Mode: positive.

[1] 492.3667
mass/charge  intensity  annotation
474.3626  0.45
458.3566  0.09
457.3518  0.29  C29H47NO3+•
456.3447  1.00  C29H46NO3+ loss of 2 H2O
397.2760  0.17
396.2900  0.08  C26H38NO2+ loss of C3H12O3
358.2846  0.10
357.2800  0.26
339.2690  0.09
213.1072  0.07
201.1669  0.08
200.1259  0.09
195.1336  0.08
185.1319  0.13  C14H17+
183.1165  0.08  C14H15+
175.1491  0.07
173.1292  0.09
171.1179  0.07
147.1214  0.08
133.0997  0.14
119.0837  0.08
118.0846  0.19
107.0826  0.10
105.0703  0.13  C8H9+
101.0600  0.08  C5H9O2+
100.0750  0.98  C5H10NO+
97.0673  0.08
95.0884  0.08
ID: Likely formula C29H49NO5 ([M+H]+, ion C29H50NO5+). Likely class: Steroids and steroid derivatives. Retention 201 s.
Structure candidates for C29H49NO5 [M+H]+, most likely first: CCC(NC(=O)CCC(C)C1CCC2C3C(O)CC4CC(O)CCC4(C)C3CCC12C)C(=O)OC: 6%; CC(CCC(=O)NCCCC(=O)CO)C1CCC2C3C(O)CC4CC(O)CCC4(C)C3CCC12C: 4%; CC(CCC(=O)NCCCCC(=O)O)C1CCC2C3CC(O)C4CC(O)CCC4(C)C3CCC12C (in silico): 4%; CC(CCNC(=O)CCC(C)C1CCC2C3C(O)CC4CC(O)CCC4(C)C3CCC12C)C(=O)O (in silico): 3%; CC(CCC(=O)NCCCCC(=O)O)C1CCC2C3CCC4CC(O)CCC4(C)C3CC(O)C12C (in silico): 3%; none of these: 80%

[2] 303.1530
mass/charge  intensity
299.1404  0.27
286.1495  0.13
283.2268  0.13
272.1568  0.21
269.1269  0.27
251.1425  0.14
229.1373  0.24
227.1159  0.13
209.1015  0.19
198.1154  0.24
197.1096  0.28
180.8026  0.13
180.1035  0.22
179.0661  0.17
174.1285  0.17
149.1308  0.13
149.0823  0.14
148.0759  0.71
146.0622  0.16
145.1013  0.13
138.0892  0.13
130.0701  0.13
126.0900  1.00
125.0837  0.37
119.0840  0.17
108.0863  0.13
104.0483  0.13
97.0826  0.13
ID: By mass alone: 145.1013 C11H13+. Retention 191 s.

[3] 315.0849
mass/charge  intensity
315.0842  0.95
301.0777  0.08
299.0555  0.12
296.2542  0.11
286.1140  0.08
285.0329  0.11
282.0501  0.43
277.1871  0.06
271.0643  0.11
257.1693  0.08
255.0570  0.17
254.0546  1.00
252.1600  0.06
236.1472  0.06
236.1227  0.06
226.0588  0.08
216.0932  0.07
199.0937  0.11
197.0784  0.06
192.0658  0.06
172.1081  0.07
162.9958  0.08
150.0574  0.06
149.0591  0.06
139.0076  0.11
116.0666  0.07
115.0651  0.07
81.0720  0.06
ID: Best ion formula, uncertain: C17H15O6+. Retention 201 s.

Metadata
Organism: Homo sapiens
Mass spectrometer: maXis
Run details: method: reverse phase C18, ESI positive, maXis II; material: feces; clinical group: healthy; extract: methanol-water (1:1)
Title: twin study
